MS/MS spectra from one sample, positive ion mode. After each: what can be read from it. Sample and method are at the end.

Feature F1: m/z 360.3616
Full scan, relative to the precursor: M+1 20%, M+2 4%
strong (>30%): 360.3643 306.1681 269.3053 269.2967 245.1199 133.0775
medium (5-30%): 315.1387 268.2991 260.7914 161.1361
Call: Tentative composition C25H46N+. Observed at 8.6 min. Collision energy 15.

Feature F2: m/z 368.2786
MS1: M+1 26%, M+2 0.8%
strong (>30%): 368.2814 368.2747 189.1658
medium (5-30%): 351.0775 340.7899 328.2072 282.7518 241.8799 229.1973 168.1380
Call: Tentative composition C21H38NO4+. Some main peaks are unassigned, so the spectrum may be mixed. Observed at 7.5 min. Collision energy 15.

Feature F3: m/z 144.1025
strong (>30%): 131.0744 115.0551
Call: Tentative composition C7H14NO2+. A better scan would help confirm this. Some main peaks are unassigned, so the spectrum may be mixed. The spectrum may be mixed. Observed at 8.2 min. Collision energy 15.

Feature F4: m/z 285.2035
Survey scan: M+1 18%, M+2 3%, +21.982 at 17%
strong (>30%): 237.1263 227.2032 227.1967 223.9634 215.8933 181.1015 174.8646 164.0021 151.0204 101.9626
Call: No confident formula. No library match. Observed at 8.0 min. Collision energy 15.

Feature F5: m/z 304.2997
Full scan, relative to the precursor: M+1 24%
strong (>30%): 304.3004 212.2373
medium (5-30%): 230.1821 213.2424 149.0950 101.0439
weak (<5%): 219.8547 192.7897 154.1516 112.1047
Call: Tentatively Benzododecinium, CCCCCCCCCCCC[N+](C)(C)Cc1ccccc1 or a related isomer (C21H38N, [M]+). Likely class: Benzene and substituted derivatives. Confidence 0.57. Observed at 7.9 min. Collision energy 15.
Peak formulas, by exact mass: m/z 212.2373 C14H30N+ loss of C7H8; m/z 304.3004 precursor
Chance of each structure for C21H38N [M]+: 57% Benzododecinium, CCCCCCCCCCCC[N+](C)(C)Cc1ccccc1; 43% something else

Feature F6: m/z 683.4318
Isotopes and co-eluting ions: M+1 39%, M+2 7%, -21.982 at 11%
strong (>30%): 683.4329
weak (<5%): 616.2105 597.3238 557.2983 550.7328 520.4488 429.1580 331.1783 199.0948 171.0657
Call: Tentative composition C37H63O11+. A better scan would help confirm this. Observed at 9.0 min. Collision energy 15.

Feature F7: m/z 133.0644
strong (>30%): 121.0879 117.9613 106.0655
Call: Tentative composition C9H9O+. Possibly formed in the source. Some main peaks are unassigned, so the spectrum may be mixed. The spectrum may be mixed. Observed at 7.9 min. Collision energy 15.

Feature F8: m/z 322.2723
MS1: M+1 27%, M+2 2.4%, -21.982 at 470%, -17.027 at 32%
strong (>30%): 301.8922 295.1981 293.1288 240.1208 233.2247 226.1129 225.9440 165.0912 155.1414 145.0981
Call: Tentative composition C18H37NNaO2+. This ion alone may not settle the call. Some main peaks are unassigned, so the spectrum may be mixed. Observed at 9.4 min. Collision energy 15.

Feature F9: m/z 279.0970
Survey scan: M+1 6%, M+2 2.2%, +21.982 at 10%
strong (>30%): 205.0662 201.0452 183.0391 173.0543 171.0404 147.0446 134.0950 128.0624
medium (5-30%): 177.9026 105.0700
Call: By mass alone: 173.0543 C6H9N2O4+, 105.0700 C8H9+. No confident formula. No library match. Observed at 8.0 min. Collision energy 15.

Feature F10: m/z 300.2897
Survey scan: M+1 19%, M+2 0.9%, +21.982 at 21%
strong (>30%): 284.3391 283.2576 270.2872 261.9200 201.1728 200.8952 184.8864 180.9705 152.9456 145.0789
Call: Tentative composition C18H38NO2+. Some main peaks are unassigned, so the spectrum may be mixed. Observed at 9.4 min. Collision energy 15.

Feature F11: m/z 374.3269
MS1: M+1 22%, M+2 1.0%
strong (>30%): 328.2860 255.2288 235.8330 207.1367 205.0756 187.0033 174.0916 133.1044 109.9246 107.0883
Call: Tentative composition C21H44NO4+. A better scan would help confirm this. Some main peaks are unassigned, so the spectrum may be mixed. Observed at 8.0 min. Collision energy 15.

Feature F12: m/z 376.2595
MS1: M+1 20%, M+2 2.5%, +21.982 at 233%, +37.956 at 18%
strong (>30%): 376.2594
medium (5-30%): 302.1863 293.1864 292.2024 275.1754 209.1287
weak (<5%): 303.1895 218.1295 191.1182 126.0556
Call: [M+H]+ of C21H33N3O3, probably CC(C)(C)C(=O)Nc1cc(NC(=O)C(C)(C)C)cc(NC(=O)C(C)(C)C)c1. Confidence 0.70. Observed at 7.7 min. Collision energy 15.
Peak formulas, by exact mass: m/z 126.0556 C6H8NO2+; m/z 191.1182 C11H15N2O+; m/z 209.1287 C11H17N2O2+; m/z 218.1295 C12H16N3O+; m/z 275.1754 C16H23N2O2+ from *c1cc(NC(=O)C(C)(C)C)cc(NC(=O)C(C)(C)C)c1; m/z 292.2024 C16H26N3O2+ from *Nc1cc(NC(=O)C(C)(C)C)cc(NC(=O)C(C)(C)C)c1; m/z 293.1864 C16H25N2O3+ loss of C5H9N; m/z 302.1863 C17H24N3O2+ loss of C4H10O; m/z 376.2594 precursor
Chance of each structure for C21H33N3O3 [M+H]+: 70% CC(C)(C)C(=O)Nc1cc(NC(=O)C(C)(C)C)cc(NC(=O)C(C)(C)C)c1; 30% something else

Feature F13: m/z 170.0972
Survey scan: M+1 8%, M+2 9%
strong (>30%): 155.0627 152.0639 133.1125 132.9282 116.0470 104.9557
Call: Tentative composition C12H12N+. A better scan would help confirm this. Some main peaks are unassigned, so the spectrum may be mixed. Observed at 8.1 min. Collision energy 15.

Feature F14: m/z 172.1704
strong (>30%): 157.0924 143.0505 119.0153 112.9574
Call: Tentative composition C10H22NO+. Some main peaks are unassigned, so the spectrum may be mixed. The spectrum may be mixed. Observed at 7.6 min. Collision energy 15.

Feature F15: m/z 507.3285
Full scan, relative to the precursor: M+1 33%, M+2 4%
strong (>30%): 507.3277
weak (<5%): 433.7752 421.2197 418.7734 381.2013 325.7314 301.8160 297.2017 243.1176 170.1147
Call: Tentative composition C29H47O7+. A better scan would help confirm this. Observed at 9.1 min. Collision energy 15.

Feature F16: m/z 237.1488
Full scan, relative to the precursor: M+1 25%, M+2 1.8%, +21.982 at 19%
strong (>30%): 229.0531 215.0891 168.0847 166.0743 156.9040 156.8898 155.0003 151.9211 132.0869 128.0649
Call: Composition C14H21O3+; not identified further. A better scan would help confirm this. Some main peaks are unassigned, so the spectrum may be mixed. Observed at 7.6 min. Collision energy 15.

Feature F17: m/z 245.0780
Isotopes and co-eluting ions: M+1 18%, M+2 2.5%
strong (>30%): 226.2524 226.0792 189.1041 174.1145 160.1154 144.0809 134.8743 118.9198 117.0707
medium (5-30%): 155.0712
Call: By mass alone: 117.0707 C9H9+. No confident formula. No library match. Observed at 7.5 min. Collision energy 15.

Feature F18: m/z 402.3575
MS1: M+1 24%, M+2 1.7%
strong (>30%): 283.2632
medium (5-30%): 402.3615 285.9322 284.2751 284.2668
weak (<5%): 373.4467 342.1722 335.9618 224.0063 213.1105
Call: Tentative composition C23H48NO4+. Confidence 0.58. Observed at 8.3 min. Collision energy 15.
Peak formulas, by exact mass: m/z 283.2632 C18H35O2+; m/z 402.3615 precursor

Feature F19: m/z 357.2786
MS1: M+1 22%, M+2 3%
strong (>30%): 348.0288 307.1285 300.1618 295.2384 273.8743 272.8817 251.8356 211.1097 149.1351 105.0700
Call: Tentative composition C24H37O2+. A better scan would help confirm this. Some main peaks are unassigned, so the spectrum may be mixed. Observed at 7.5 min. Collision energy 15.

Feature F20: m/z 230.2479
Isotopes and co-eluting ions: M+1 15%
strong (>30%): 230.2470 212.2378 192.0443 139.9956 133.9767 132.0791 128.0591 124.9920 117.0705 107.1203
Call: Tentative composition C14H32NO+. Some main peaks are unassigned, so the spectrum may be mixed. Observed at 7.5 min. Collision energy 15.

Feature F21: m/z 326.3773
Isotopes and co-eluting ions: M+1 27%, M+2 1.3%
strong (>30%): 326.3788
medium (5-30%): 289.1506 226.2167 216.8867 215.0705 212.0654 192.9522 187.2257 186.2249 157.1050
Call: Tentative composition C22H48N+. A better scan would help confirm this. Some main peaks are unassigned, so the spectrum may be mixed. Observed at 8.5 min. Collision energy 15.

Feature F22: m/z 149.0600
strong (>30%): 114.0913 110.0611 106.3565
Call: Tentative composition C9H9O2+. This ion alone may not settle the call. Some main peaks are unassigned, so the spectrum may be mixed. The spectrum may be mixed. Observed at 8.1 min. Collision energy 15.

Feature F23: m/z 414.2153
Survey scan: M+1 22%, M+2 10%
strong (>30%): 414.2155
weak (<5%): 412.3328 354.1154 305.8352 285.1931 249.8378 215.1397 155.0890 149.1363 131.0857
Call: Composition C21H33KN3O3+; not identified further. This ion alone may not settle the call. Observed at 7.7 min. Collision energy 15.

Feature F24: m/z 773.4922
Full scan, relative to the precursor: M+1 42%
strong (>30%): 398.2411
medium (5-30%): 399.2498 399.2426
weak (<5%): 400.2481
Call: Tentative composition C42H66N6NaO6+. Confidence 0.53. Observed at 7.7 min. Collision energy 15.

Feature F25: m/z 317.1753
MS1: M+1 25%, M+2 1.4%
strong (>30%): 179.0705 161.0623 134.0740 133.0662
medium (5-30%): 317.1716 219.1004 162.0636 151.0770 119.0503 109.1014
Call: Tentative composition C19H25O4+. Some main peaks are unassigned, so the spectrum may be mixed. Observed at 7.6 min. Collision energy 15.

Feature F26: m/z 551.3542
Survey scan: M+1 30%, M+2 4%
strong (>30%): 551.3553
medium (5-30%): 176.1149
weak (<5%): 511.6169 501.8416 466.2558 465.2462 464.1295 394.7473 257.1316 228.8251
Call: Composition C29H52NaO8+; not identified further. A better scan would help confirm this. Observed at 9.1 min. Collision energy 15.

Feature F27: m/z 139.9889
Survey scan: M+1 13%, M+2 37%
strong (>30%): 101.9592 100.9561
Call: Reads as inorganic or metal-containing ion. Confidence 0.80. Observed at 7.7 min. Collision energy 15.

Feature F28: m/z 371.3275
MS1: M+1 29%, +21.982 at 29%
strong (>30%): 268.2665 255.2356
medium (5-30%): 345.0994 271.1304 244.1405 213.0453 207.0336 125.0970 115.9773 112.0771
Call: Tentative composition C21H43N2O3+. A better scan would help confirm this. Some main peaks are unassigned, so the spectrum may be mixed. Observed at 7.9 min. Collision energy 15.

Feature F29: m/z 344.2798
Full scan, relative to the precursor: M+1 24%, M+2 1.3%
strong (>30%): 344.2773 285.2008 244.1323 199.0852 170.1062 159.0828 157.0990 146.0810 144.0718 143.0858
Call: Tentative composition C19H38NO4+. A better scan would help confirm this. Some main peaks are unassigned, so the spectrum may be mixed. Observed at 7.5 min. Collision energy 15.

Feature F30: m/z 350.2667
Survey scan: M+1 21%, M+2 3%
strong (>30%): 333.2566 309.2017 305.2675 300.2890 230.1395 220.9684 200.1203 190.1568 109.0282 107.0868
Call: Tentative composition C19H37NNaO3+. This ion alone may not settle the call. Some main peaks are unassigned, so the spectrum may be mixed. Observed at 9.1 min. Collision energy 15.

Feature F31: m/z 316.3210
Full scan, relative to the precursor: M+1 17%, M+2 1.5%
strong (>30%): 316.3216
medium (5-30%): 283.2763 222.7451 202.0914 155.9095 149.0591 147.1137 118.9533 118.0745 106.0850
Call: Tentative composition C19H42NO2+. A better scan would help confirm this. Observed at 7.7 min. Collision energy 15.

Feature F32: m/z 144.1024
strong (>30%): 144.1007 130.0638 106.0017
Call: Composition C7H14NO2+; not identified further. A better scan would help confirm this. Some main peaks are unassigned, so the spectrum may be mixed. The spectrum may be mixed. Observed at 7.8 min. Collision energy 15.

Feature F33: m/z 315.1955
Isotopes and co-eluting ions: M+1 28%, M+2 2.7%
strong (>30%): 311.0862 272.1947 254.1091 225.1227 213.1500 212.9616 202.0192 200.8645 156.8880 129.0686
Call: Composition C20H27O3+; not identified further. A better scan would help confirm this. Some main peaks are unassigned, so the spectrum may be mixed. Observed at 8.4 min. Collision energy 15.

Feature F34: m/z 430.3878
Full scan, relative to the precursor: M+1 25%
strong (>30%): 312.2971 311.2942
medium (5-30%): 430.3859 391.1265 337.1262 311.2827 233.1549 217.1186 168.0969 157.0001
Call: Composition C25H52NO4+; not identified further. A better scan would help confirm this. Observed at 8.7 min. Collision energy 15.

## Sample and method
Acquired on: Waters SYNAPT G2-S
